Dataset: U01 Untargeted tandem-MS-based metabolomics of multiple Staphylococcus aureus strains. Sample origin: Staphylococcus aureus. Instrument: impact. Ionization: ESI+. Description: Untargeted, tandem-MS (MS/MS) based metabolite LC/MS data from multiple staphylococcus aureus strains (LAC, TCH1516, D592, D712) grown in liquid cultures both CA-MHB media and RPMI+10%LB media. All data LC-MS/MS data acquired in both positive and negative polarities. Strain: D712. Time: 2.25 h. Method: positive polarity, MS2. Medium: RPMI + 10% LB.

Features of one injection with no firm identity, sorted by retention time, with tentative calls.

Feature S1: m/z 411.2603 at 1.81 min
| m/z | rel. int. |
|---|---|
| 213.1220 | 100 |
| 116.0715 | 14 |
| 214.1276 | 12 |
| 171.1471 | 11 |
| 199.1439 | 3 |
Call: Likely CC(C)C(N)C(=O)NC(C(=O)N1CCCC1C(=O)N1CCCC1C(=O)O)C(C)C or a close isomer (C20H34N4O5, [M+H]+). (p = 0.78).
Chance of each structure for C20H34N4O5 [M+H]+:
  78% CC(C)C(N)C(=O)NC(C(=O)N1CCCC1C(=O)N1CCCC1C(=O)O)C(C)C
  22% something else

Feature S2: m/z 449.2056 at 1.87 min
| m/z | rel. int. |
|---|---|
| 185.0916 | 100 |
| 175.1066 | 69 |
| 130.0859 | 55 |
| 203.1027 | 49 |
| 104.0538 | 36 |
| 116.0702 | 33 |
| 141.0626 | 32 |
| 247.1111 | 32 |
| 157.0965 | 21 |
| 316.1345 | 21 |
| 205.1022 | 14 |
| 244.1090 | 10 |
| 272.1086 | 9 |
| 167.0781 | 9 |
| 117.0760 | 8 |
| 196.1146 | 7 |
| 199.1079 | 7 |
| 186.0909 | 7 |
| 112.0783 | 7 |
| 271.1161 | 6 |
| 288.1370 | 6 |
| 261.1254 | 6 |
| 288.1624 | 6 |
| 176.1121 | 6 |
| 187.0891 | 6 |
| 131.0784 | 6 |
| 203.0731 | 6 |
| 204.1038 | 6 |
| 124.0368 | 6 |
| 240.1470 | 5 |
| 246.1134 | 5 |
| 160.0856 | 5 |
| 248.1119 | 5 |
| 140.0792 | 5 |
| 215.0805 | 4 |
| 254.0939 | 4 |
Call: [M+H]+ of C18H32N4O7S; a weak lead is CSCCC(NC(=O)C(NC(=O)C(N)C(C)O)C(C)O)C(=O)N1CCCC1C(=O)O or something close to it. Class: Carboxylic acids and derivatives. (p = 0.58).
Chance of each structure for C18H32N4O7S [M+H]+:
  58% CSCCC(NC(=O)C(NC(=O)C(N)C(C)O)C(C)O)C(=O)N1CCCC1C(=O)O
  42% something else

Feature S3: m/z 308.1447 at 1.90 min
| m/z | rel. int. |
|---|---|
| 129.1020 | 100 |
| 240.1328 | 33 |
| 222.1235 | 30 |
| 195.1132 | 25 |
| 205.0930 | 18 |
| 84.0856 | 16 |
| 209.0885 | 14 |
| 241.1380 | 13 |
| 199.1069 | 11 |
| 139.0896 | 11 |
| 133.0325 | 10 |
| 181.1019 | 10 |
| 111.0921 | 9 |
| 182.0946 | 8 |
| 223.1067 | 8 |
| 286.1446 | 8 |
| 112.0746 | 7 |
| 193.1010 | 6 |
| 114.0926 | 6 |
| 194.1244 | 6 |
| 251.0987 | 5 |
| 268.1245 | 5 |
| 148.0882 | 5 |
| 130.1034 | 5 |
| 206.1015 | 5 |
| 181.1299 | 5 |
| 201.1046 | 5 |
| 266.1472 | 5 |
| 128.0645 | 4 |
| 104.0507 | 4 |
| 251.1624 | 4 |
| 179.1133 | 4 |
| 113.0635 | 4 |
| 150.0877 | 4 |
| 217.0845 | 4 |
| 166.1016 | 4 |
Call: [M+Na]+ of C15H19N5O; best candidate, uncertain: Ritlecitinib, C=CC(=O)N1CC(Nc2ncnc3[nH]ccc23)CCC1C. A better scan would help confirm this. (p = 0.51).
Chance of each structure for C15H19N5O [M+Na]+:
  51% Ritlecitinib, C=CC(=O)N1CC(Nc2ncnc3[nH]ccc23)CCC1C
  49% something else

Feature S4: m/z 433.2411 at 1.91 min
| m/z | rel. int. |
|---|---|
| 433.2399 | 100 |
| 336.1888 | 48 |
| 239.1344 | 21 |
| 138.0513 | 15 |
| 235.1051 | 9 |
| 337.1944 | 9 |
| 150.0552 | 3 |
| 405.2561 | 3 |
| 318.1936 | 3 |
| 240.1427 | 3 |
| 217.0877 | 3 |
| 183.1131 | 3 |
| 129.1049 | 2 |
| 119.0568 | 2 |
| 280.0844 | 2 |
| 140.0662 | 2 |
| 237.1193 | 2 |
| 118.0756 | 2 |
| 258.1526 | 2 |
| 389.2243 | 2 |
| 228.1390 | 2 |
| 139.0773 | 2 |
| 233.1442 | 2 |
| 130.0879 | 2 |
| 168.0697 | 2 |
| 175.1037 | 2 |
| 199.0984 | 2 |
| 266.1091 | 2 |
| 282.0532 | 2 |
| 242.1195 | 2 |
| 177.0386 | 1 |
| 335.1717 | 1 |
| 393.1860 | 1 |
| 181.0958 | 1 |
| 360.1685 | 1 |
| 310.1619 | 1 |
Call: [M+Na]+ of C20H34N4O5; a weak lead is CC(C)C(N)C(=O)NC(C(=O)N1CCCC1C(=O)N1CCCC1C(=O)O)C(C)C or something close to it. (p = 0.61).
Chance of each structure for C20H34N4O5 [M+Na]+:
  61% CC(C)C(N)C(=O)NC(C(=O)N1CCCC1C(=O)N1CCCC1C(=O)O)C(C)C
  39% something else

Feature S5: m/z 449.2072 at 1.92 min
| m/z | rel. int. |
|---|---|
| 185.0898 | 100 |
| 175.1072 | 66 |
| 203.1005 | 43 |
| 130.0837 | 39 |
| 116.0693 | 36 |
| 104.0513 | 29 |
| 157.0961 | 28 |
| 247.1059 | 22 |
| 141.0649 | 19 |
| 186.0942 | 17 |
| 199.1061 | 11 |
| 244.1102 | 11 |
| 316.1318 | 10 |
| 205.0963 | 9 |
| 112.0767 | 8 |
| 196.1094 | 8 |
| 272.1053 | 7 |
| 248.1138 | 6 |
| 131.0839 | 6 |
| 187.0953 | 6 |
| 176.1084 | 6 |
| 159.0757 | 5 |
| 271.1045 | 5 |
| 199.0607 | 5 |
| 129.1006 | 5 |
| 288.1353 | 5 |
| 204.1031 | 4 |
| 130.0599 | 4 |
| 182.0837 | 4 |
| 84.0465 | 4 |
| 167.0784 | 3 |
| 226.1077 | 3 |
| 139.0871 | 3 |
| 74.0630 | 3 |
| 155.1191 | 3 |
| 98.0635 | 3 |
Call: [M+H]+ of C18H32N4O7S; a weak lead is CSCCC(NC(=O)C(NC(=O)C(N)C(C)O)C(C)O)C(=O)N1CCCC1C(=O)O or something close to it. (p = 0.59).
Chance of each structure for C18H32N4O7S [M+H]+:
  59% CSCCC(NC(=O)C(NC(=O)C(N)C(C)O)C(C)O)C(=O)N1CCCC1C(=O)O
  41% something else

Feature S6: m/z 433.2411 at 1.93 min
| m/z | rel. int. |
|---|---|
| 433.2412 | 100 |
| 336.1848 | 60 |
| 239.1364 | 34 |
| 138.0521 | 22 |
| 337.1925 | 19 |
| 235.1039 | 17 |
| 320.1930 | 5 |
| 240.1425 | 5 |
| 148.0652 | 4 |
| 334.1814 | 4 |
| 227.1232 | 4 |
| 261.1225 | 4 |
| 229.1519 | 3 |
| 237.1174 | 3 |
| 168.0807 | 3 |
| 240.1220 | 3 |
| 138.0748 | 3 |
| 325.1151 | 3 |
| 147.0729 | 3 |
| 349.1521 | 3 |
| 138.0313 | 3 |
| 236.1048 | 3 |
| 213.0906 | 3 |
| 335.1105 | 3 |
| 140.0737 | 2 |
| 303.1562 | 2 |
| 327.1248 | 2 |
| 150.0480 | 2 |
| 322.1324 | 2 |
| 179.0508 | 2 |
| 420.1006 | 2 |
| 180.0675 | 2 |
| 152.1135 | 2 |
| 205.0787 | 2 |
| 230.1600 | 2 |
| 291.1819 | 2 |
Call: [M+Na]+ of C20H34N4O5; a weak lead is CC(C)C(N)C(=O)NC(C(=O)N1CCCC1C(=O)N1CCCC1C(=O)O)C(C)C or something close to it. A better scan would help confirm this. (p = 0.61).
Chance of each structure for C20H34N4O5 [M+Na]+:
  61% CC(C)C(N)C(=O)NC(C(=O)N1CCCC1C(=O)N1CCCC1C(=O)O)C(C)C
  39% something else

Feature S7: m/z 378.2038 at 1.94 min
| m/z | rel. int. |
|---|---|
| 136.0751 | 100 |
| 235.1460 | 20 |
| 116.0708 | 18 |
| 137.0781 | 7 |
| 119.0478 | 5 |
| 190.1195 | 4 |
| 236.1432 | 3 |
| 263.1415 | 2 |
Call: Likely Tyr-Val-Pro, CC(C)C(NC(=O)C(N)Cc1ccc(O)cc1)C(=O)N1CCCC1C(=O)O or a close isomer (C19H27N3O5, [M+H]+). (p = 0.79).
Chance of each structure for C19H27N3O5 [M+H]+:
  79% Tyr-Val-Pro, CC(C)C(NC(=O)C(N)Cc1ccc(O)cc1)C(=O)N1CCCC1C(=O)O
  21% something else

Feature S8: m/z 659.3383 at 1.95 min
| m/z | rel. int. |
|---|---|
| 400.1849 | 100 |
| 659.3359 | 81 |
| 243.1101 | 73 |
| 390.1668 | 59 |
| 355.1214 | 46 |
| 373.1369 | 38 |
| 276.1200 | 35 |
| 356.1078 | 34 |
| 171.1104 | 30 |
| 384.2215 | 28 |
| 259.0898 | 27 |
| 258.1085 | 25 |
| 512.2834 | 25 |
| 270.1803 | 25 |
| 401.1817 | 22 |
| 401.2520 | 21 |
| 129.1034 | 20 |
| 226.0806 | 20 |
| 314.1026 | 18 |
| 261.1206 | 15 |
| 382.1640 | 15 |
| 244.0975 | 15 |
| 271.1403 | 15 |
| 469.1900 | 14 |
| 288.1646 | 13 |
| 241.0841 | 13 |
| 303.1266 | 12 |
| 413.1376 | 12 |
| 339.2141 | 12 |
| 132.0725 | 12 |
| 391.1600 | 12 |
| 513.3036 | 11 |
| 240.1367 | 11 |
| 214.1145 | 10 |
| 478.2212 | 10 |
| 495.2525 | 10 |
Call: C27H47N8O11+; most likely C27H46N8O11 as [M+H]+. No structure assigned. Class: Polypeptides. (p = 0.90)
